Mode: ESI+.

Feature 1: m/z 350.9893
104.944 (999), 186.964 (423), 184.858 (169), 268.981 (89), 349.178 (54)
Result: Likely inorganic or metal-containing ion. Elutes at 356 s.

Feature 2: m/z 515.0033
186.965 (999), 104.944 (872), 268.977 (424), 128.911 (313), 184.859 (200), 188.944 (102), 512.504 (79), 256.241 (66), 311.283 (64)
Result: Likely inorganic or metal-containing ion. Elutes at 357 s.

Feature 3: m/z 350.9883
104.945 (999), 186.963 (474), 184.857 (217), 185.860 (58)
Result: Likely inorganic or metal-containing ion. Elutes at 364 s.

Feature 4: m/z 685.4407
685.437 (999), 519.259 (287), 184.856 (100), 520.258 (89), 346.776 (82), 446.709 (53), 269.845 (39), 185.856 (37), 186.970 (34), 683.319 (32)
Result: Tentative composition C42H63NaO4P+. This ion alone may not settle the call. Elutes at 381 s.

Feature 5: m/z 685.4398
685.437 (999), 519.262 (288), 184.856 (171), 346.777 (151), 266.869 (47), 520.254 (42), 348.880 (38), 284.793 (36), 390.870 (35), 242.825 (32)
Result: Tentative composition C42H63NaO4P+. This ion alone may not settle the call. Elutes at 383 s.

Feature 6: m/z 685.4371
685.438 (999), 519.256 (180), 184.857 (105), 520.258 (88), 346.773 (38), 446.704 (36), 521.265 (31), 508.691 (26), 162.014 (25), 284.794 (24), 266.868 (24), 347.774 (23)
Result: Tentative composition C42H63NaO4P+. This ion alone may not settle the call. Elutes at 385 s.

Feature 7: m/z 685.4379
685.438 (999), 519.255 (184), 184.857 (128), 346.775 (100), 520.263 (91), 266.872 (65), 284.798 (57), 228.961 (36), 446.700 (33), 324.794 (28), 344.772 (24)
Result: Tentative composition C42H63NaO4P+. This ion alone may not settle the call. Elutes at 386 s.

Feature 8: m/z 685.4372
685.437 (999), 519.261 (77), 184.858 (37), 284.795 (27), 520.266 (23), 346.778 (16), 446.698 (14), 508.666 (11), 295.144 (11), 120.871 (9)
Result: Tentative composition C42H63NaO4P+. This ion alone may not settle the call. Elutes at 401 s.

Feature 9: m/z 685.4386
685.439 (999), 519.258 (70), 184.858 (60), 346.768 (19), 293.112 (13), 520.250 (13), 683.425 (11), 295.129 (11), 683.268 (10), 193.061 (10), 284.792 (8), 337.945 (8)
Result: Tentative composition C42H63NaO4P+. This ion alone may not settle the call. Elutes at 405 s.

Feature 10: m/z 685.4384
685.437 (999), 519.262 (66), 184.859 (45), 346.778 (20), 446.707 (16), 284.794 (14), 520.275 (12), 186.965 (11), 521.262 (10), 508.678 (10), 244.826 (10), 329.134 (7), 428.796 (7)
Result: Tentative composition C42H63NaO4P+. This ion alone may not settle the call. Elutes at 407 s.

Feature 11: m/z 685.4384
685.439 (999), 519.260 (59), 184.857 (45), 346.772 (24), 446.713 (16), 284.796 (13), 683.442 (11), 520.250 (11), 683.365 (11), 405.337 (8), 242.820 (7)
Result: Tentative composition C42H63NaO4P+. This ion alone may not settle the call. Elutes at 409 s.

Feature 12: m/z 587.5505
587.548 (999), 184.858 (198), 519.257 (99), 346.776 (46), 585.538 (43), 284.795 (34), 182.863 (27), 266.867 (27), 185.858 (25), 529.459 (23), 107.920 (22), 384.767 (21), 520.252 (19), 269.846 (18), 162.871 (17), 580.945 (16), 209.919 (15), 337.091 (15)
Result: Likely inorganic or metal-containing ion. Elutes at 417 s.

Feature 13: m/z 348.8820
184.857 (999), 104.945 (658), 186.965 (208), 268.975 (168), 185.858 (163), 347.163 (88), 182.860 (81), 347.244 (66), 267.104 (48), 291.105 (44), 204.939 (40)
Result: Likely inorganic or metal-containing ion. Elutes at 421 s.

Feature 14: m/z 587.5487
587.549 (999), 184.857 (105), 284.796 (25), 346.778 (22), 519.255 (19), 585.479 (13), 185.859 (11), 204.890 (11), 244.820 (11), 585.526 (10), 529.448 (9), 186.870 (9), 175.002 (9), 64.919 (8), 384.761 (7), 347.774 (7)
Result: Likely inorganic or metal-containing ion. Elutes at 422 s.

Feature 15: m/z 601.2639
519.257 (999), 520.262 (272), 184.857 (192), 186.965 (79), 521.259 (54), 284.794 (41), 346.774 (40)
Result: Ranked ion formulas (unconfirmed): C27H46KO12+ (score 0.10, explains 56%). Elutes at 427 s.

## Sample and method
Organism: Bacteroides thetaiotaomicron
Instrument: impact HD
Run details: extract: 50% methanol-water; medium: diluted BHI; time: 48 h; treatment: coffee extract; setting: anaerobic; strain: VPI-5482
Data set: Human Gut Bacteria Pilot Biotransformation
